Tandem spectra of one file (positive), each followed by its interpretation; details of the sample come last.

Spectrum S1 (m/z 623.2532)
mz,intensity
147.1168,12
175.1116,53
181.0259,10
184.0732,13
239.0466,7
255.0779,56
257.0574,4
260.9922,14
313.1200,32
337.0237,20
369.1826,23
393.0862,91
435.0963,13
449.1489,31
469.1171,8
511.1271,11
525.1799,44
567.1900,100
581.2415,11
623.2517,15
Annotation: Losses from the precursor: C2H2O to 581.2415, C4H8 to 567.1900. Small ions: 147.1168 C11H15+. No formula scored well. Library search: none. tR 18.6 min.

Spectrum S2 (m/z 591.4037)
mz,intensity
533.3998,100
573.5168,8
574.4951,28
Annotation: Formula candidates: C31H60O8P+ (score 0.10, explains 41%). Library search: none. tR 18.6 min.

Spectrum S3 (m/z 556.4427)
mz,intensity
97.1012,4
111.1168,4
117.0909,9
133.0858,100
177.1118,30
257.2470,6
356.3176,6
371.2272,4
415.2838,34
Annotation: Likely Octaethylene glycol monododecyl ether, CCCCCCCCCCCCOCCOCCOCCOCCOCCOCCOCCOCCO or a close isomer (C28H58O9, [M+NH4]+). Class: Organooxygen compounds. tR 19.1 min.
Peaks: 371.2272 C16H35O9+ | 257.2470 C16H33O2+ | 177.1118 C8H17O4+ | 133.0858 C6H13O3+ | 117.0909 C6H13O2+ | 111.1168 C8H15+ | 97.1012 C7H13+
Chance of each structure for C28H58O9 [M+NH4]+: Octaethylene glycol monododecyl ether, CCCCCCCCCCCCOCCOCCOCCOCCOCCOCCOCCOCCO: 0.71 | something else: 0.29

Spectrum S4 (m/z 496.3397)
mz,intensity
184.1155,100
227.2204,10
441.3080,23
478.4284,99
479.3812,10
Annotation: Ion formula C24H51NO7P+; adduct and structure open. A better scan would help confirm this. Much of the strong signal is not assigned to this ion. tR 19.2 min.

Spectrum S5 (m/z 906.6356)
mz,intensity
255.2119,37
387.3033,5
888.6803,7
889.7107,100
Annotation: Tentative composition C44H92NO17+. A better scan would help confirm this. Much of the strong signal is not assigned to this ion. tR 19.2 min.

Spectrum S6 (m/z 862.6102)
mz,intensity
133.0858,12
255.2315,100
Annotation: Tentatively CCCCCCCCCCCCCC(=O)OCCOCCOCCOCCOCCOCCOCCOCCOCCOCCOCCOCCOCCOCCO or a related isomer (C42H84O16, [M+NH4]+). Class: Fatty Acyls. tR 19.3 min.
Peaks: 255.2315 C16H31O2+ | 133.0858 C6H13O3+
Chance of each structure for C42H84O16 [M+NH4]+: CCCCCCCCCCCCCC(=O)OCCOCCOCCOCCOCCOCCOCCOCCOCCOCCOCCOCCOCCOCCO: 0.48 | something else: 0.52

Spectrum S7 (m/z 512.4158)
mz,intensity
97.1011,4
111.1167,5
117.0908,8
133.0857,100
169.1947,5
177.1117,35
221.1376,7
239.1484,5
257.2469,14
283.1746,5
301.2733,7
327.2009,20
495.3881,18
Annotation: Tentatively Dodecylheptaglycol, CCCCCCCCCCCCOCCOCCOCCOCCOCCOCCOCCO or a related isomer (C26H54O8, [M+NH4]+). Class: Organooxygen compounds. tR 19.4 min.
Peaks: 495.3881 C26H55O8+ (loss of NH3) | 327.2009 C14H31O8+ | 283.1746 C12H27O7+ | 257.2469 C16H33O2+ | 239.1484 C10H23O6+ | 221.1376 C10H21O5+ | 177.1117 C8H17O4+ | 169.1947 C12H25+ | 133.0857 C6H13O3+ | 117.0908 C6H13O2+ | 111.1167 C8H15+ | 97.1011 C7H13+
Chance of each structure for C26H54O8 [M+NH4]+: Dodecylheptaglycol, CCCCCCCCCCCCOCCOCCOCCOCCOCCOCCOCCO: 0.63 | something else: 0.37

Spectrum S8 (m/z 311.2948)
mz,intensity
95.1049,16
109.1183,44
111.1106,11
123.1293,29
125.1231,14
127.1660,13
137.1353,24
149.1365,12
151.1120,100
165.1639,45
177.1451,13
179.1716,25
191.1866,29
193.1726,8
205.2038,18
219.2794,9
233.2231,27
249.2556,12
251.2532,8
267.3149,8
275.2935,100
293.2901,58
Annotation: Likely formula C20H38O2 ([M+H]+, ion C20H39O2+). Much of the strong signal is not assigned to this ion. tR 19.5 min.

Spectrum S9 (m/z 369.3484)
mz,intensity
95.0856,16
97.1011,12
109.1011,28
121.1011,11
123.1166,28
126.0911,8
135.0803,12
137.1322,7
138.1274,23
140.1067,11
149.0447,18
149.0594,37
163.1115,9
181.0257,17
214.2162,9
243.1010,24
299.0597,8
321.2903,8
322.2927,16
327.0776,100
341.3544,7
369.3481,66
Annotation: Small ions: 138.1274 C9H16N+, 137.1322 C10H17+, 123.1166 C9H15+, 121.1011 C9H13+, 109.1011 C8H13+, 97.1011 C7H13+, 95.0856 C7H11+. No formula scored well. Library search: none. tR 19.8 min.

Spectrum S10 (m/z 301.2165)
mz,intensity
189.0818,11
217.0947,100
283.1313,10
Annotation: Ion formula C20H29O2+; adduct and structure open. A better scan would help confirm this. Much of the strong signal is not assigned to this ion. tR 20.1 min.

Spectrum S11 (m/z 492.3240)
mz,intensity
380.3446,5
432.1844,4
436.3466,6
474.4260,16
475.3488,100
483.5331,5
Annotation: Tentative composition C28H47NO4P+. Another ion of the same compound would help confirm this. Much of the strong signal is not assigned to this ion. tR 20.2 min.

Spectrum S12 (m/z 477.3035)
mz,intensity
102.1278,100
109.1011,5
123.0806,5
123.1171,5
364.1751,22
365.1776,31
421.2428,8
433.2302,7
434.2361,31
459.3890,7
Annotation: Tentative composition C28H44O4P+. What was isolated is the M+2 isotope of that ion. tR 20.6 min.

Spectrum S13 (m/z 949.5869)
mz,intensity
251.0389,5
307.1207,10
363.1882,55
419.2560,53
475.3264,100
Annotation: Tentative composition C56H87O8P2+. Another ion of the same compound would help confirm this. tR 20.7 min.

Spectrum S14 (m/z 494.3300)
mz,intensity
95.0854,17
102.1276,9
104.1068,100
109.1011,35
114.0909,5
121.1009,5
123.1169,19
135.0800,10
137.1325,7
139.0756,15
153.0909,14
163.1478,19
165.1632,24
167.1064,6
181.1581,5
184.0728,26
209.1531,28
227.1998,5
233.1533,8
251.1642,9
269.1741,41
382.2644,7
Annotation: Formula candidates: C28H48NO4S+ (score 0.58, explains 97%); C24H48NO9+ (score 0.12, explains 97%). If C28H48NO4S+: main product ions: 269.1741 C15H25O4+, 251.1642 C15H23O3+, 233.1533 C15H21O2+, 227.1998 C14H27O2+, 209.1531 C13H21O2+, 181.1581 C12H21O+, 167.1064 C10H15O2+, 165.1632 C12H21+, 163.1478 C12H19+, 153.0909 C9H13O2+, 139.0756 C8H11O2+, 137.1325 C10H17+, 135.0800 C9H11O+, 123.1169 C9H15+, 121.1009 C9H13+, 114.0909 C6H12NO+, 109.1011 C8H13+, 104.1068 C5H14NO+, 102.1276 C6H16N+, 95.0854 C7H11+. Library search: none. tR 20.8 min.

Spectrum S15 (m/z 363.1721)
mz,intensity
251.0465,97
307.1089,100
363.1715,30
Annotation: Likely formula C20H27O4P ([M+H]+, ion C20H28O4P+). Class: Organic phosphoric acids and derivatives. tR 20.9 min.
Peaks: 363.1715 C20H28O4P+ (precursor) | 307.1089 C16H20O4P+ (loss of C4H8) | 251.0465 C12H12O4P+
Chance of each structure for C20H27O4P [M+H]+: bis(4-tert-butylphenyl) hydrogen phosphate, CC(C)(C)c1ccc(OP(=O)(O)Oc2ccc(C(C)(C)C)cc2)cc1: 0.28 | bis(2-tert-butylphenyl) hydrogen phosphate, CC(C)(C)c1ccccc1OP(=O)(O)Oc1ccccc1C(C)(C)C: 0.08 | something else: 0.64

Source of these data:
Sample origin: Homo sapiens
MS platform: LTQ Orbitrap Velos
Study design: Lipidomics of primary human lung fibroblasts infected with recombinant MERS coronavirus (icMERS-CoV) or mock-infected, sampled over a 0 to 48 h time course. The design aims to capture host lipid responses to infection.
Sample: material: primary lung fibroblasts; method: lipidomics LC-MS/MS, HSST3 column, positive mode; treatment: mock infection (control); time: 36 h
Data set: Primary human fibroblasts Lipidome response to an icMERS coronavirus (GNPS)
